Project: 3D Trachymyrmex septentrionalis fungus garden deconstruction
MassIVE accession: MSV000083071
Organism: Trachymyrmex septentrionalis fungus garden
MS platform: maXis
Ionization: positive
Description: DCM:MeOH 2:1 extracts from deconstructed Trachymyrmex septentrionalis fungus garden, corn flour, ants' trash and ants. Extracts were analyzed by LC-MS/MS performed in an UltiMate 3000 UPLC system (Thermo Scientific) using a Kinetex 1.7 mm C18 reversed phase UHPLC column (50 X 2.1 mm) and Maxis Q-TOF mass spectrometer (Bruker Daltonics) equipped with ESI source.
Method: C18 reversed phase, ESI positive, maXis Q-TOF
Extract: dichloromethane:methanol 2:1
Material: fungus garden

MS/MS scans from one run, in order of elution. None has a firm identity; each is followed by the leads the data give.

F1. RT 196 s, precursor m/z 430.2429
**++++ > 60 %** 216.123 [C10H18NO4+]
**+++ 25–60 %** 159.066 [C7H11O4+]
**++ 5–25 %** 115.041,123.118 [C9H15+],217.127,242.139 [C12H20NO4+],430.242 [C21H36NO8+ precursor]
**+ ≤ 5 %** 99.045,102.093,176.091
-> [M+H]+ of C21H35NO8, probably COC(=O)CCC(=O)OCCN1C(C)(C)CC(OC(=O)CCC(=O)OC)CC1(C)C. Likely class: Carboxylic acids and derivatives.
Possible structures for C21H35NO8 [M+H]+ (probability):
- 0.78 COC(=O)CCC(=O)OCCN1C(C)(C)CC(OC(=O)CCC(=O)OC)CC1(C)C
- 0.22 something else

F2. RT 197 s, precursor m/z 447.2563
**++++ > 60 %** 447.256 [C20H40NaO9+ precursor]
**+++ 25–60 %** 429.245 [C20H38NaO8+ (loss of H2O)]
**++ 5–25 %** 231.084 [C8H16NaO6+],430.250
**+ ≤ 5 %** 130.068,217.107,371.247,389.252 [C18H38NaO7+ (loss of C2H2O2)],411.232,412.240
-> Likely formula C20H40O9 ([M+Na]+, ion C20H40NaO9+).

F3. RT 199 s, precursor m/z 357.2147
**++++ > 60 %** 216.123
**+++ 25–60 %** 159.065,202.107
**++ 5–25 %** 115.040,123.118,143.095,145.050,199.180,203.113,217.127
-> Probably not a sample metabolite as such: magnesium adduct ion, MgC17H34N2O2Cl+.

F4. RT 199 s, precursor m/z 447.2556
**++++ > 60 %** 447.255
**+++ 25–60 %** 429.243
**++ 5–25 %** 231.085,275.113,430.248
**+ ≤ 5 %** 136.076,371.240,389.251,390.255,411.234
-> Likely formula C20H40O9 ([M+Na]+, ion C20H40NaO9+).

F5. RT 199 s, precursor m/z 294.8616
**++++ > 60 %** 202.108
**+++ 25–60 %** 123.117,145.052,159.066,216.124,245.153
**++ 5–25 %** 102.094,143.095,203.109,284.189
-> Unassigned.

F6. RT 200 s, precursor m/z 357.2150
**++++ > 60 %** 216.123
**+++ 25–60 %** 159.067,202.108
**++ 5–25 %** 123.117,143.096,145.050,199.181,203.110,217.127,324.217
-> Probably not a sample metabolite as such: magnesium adduct ion, MgC17H34N2O2Cl+.

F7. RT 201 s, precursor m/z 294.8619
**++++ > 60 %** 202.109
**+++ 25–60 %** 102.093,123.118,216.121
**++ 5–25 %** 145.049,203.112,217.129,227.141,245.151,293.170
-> Not annotated.

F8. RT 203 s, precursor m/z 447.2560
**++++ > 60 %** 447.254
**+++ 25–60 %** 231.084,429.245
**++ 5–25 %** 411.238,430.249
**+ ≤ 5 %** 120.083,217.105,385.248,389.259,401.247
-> Neutral losses: 2 H2O to 411.238.

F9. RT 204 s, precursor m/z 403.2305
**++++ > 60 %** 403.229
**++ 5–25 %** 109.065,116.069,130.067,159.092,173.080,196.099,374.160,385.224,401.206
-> Fragments with one fitting formula: 159.092 C10H11N2+.

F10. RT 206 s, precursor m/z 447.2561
**++++ > 60 %** 447.256 [C20H40NaO9+ precursor]
**+++ 25–60 %** 429.246 [C20H38NaO8+ (loss of H2O)]
**++ 5–25 %** 217.104,231.084 [C8H16NaO6+],373.184 [C16H30NaO8+ (loss of C4H10O)],385.253,430.250
**+ ≤ 5 %** 202.108,203.113,411.236
-> Likely formula C20H40O9 ([M+Na]+, ion C20H40NaO9+). This scan alone may not settle the call.

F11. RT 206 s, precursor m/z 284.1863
**++++ > 60 %** 202.108 [C9H16NO4+ (loss of C6H10)]
**++ 5–25 %** 109.102 [C8H13+],123.121,145.050 [C6H9O4+],184.102,203.112,228.124 [C11H18NO4+ (loss of C4H8)],245.152,282.059,284.185 [C15H26NO4+ precursor]
-> Ion formula probably C15H26NO4+.

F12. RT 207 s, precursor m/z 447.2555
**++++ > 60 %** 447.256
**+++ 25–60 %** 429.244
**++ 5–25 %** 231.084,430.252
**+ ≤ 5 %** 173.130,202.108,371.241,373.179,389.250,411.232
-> Ion formula probably C20H40NaO9+. This scan alone may not settle the call.

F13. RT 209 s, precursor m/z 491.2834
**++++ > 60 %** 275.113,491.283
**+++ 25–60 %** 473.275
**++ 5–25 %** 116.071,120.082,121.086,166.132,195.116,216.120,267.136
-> Neutral losses: H2O to 473.275. Fragments with one fitting formula: 121.086 C5H13O3+, 120.082 C8H10N+, 116.071 C5H10NO2+.

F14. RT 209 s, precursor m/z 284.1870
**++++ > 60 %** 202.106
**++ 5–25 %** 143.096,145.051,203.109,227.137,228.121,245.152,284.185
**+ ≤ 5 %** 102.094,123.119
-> The ion is C15H26NO4+. This scan alone may not settle the call.

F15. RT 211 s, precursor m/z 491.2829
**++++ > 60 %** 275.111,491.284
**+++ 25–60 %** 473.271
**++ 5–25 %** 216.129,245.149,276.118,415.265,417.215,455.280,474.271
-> Unknown.

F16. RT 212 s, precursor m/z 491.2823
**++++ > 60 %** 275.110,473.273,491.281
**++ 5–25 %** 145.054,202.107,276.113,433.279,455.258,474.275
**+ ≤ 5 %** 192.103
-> Neutral losses: H2O to 473.273.

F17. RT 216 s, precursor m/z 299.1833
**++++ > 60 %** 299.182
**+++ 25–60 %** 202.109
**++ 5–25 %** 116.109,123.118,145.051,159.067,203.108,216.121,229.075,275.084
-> Fragments with one fitting formula: 123.118 C9H15+.

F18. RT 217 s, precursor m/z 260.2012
**++++ > 60 %** 260.201 [C17H26NO+ precursor]
**++ 5–25 %** 216.175 [C15H22N+ (loss of C2H4O)]
**+ ≤ 5 %** 113.075,159.119,176.105,200.136,213.047,217.178,218.185,242.191
-> Ion formula probably C17H26NO+.

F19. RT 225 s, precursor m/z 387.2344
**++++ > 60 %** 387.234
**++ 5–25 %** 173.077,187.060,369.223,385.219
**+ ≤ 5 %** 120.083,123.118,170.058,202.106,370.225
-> Fragments with one fitting formula: 123.118 C9H15+.

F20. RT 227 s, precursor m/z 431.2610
**++++ > 60 %** 413.251 [C20H38NaO7+ (loss of H2O)],431.262 [C20H40NaO8+ precursor]
**++ 5–25 %** 217.105 [C8H18NaO5+],231.083 [C8H16NaO6+],414.255,429.249
**+ ≤ 5 %** 218.108,355.245,373.253,415.256
-> Likely formula C20H40O8 ([M+Na]+, ion C20H40NaO8+). This scan alone may not settle the call.

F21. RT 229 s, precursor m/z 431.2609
**++++ > 60 %** 431.261 [C20H40NaO8+ precursor]
**++ 5–25 %** 217.105 [C8H18NaO5+],413.251 [C20H38NaO7+ (loss of H2O)]
**+ ≤ 5 %** 184.079,201.124,218.110,231.083,373.262 [C20H37O6+ (loss of H3NaO2)],414.255,429.243
-> Likely formula C20H40O8 ([M+Na]+, ion C20H40NaO8+). This scan alone may not settle the call.

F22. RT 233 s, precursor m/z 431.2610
**++++ > 60 %** 431.261 [C20H40NaO8+ precursor]
**+++ 25–60 %** 413.251 [C20H38NaO7+ (loss of H2O)]
**++ 5–25 %** 217.105 [C8H18NaO5+],231.084 [C8H16NaO6+],395.242,414.253
**+ ≤ 5 %** 232.089,355.244,373.257 [C18H38NaO6+ (loss of C2H2O2)],415.254
-> Likely formula C20H40O8 ([M+Na]+, ion C20H40NaO8+). This scan alone may not settle the call.

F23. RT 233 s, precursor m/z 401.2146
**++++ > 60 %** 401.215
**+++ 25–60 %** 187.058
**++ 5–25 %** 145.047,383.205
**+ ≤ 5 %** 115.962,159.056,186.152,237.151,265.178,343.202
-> Neutral losses: H2O to 383.205.

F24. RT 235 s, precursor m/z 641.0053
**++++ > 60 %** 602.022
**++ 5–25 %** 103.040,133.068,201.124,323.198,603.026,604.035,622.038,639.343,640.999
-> Fragments with one fitting formula: 103.040 C4H7O3+.

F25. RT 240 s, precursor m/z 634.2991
**++++ > 60 %** 177.033
**+++ 25–60 %** 293.211,306.076
**++ 5–25 %** 130.051 [C5H8NO3+],145.062,178.018 [C5H8NO4S+],181.062 [C8H9N2O3+],195.044,256.093 [C10H14N3O5+],288.065
-> Ion formula probably C28H48N3O11S+.

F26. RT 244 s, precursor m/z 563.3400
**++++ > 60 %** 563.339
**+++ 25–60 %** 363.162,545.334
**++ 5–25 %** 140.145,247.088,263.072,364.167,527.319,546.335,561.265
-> Neutral losses: H2O to 545.334, 2 H2O to 527.319. Fragments with one fitting formula: 140.145 C9H18N+.

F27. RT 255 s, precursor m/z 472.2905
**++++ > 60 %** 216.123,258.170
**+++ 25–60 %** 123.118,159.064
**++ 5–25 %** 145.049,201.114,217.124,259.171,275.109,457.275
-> Fragments with one fitting formula: 123.118 C9H15+.

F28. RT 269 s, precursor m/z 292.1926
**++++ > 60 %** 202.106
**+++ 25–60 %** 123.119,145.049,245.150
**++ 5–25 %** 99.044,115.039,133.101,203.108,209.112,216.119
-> Fragments with one fitting formula: 133.101 C10H13+, 115.039 C5H7O3+.

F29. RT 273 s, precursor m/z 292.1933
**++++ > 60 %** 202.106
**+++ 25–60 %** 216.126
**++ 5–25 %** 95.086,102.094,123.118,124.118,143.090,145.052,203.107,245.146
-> Fragments with one fitting formula: 123.118 C9H15+.

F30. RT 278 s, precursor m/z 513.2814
**++++ > 60 %** 513.281 [C28H42NaO7+ precursor]
**+++ 25–60 %** 387.214 [C21H32NaO5+]
**++ 5–25 %** 388.214,403.218,511.266,511.352
**+ ≤ 5 %** 163.145,333.184 [C21H26NaO2+],373.204 [C22H29O5+],475.236
-> Ion formula probably C28H42NaO7+. This scan alone may not settle the call.

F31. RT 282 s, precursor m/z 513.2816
**++++ > 60 %** 513.282 [C28H42NaO7+ precursor]
**+++ 25–60 %** 387.214 [C21H32NaO5+]
**++ 5–25 %** 388.220
**+ ≤ 5 %** 145.101,277.142 [C14H22NaO4+],341.207,387.165,389.227,511.269,511.338
-> Ion formula probably C28H42NaO7+. This scan alone may not settle the call.

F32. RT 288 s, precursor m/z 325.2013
**++++ > 60 %** 193.122 [C12H17O2+]
**+++ 25–60 %** 109.029 [C6H5O2+]
**++ 5–25 %** 107.050 [C7H7O+],109.067,119.050 [C8H7O+],123.045 [C7H7O2+],149.097 [C10H13O+],165.094,177.125,235.137
-> Likely formula C18H28O5 ([M+H]+, ion C18H29O5+).
Possible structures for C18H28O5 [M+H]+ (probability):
- 0.38 CC(C)(C)c1ccc2c(c1)OCCOCCOCCOCCO2
- 0.06 CCCCc1ccc2c(c1)OCCOCCOCCOCCO2
- 0.56 something else

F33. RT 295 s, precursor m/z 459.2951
**++++ > 60 %** 275.111 [C10H20NaO7+],441.284 [C22H42NaO7+ (loss of H2O)]
**+++ 25–60 %** 459.293 [C22H44NaO8+ precursor]
**++ 5–25 %** 171.080 [C12H11O+],173.100,189.093,255.171,276.112,383.279,442.283
-> Likely formula C22H44O8 ([M+Na]+, ion C22H44NaO8+). This scan alone may not settle the call.

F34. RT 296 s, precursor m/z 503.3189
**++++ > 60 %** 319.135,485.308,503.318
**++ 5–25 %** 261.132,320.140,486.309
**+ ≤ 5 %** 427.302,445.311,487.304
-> No annotation.
